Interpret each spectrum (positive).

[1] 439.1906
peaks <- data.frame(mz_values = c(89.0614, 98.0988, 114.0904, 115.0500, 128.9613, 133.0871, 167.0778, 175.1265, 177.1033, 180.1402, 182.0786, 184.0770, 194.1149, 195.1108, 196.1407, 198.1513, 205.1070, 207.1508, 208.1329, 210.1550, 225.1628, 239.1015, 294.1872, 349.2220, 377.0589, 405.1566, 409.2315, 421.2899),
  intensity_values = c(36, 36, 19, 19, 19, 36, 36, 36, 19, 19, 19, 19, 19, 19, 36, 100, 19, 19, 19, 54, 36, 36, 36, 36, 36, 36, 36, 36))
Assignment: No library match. Formula: undetermined. Low-mass fragments fit 115.0500 C4H7N2O2+, 98.0988 C6H12N+, 89.0614 C4H9O2+. Often a marker: 89.0614 (polyethylene glycol unit); isomers are possible. RT = 506 s

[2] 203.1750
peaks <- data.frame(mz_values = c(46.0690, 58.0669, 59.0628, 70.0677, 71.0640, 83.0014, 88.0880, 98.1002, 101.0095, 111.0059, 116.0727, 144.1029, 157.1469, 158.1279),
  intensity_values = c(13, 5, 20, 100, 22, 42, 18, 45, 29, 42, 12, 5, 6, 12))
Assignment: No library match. Formula: undetermined. RT = 508 s

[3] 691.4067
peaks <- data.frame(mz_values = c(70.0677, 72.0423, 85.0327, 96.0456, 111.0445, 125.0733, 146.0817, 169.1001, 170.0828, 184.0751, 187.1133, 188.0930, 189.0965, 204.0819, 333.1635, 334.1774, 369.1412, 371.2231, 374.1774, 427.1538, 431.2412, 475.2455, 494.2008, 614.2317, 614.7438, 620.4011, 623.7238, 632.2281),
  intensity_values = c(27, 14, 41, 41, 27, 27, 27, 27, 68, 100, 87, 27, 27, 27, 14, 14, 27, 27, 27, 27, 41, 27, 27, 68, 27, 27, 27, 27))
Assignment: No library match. Formula: undetermined. Low-mass fragments fit 146.0817 C6H12NO3+, 125.0733 C6H9N2O+. RT = 507 s

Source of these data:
Species: Haliotis discus hannai
Mass spectrometer: ABI Sciex 5600 TripleTOF
Sample metadata: treatment: 31 °C acute heat for 3 hours; acclimation: 30 °C for 62 days; method: positive ion mode, HILIC; material: hepatopancreas; heat exposure: group H exposure to 31°C for 3hours; chromatography: HILIC; Acquity UPLC BEH Amide (100 x 2.1mm, 1.7µm)
Project: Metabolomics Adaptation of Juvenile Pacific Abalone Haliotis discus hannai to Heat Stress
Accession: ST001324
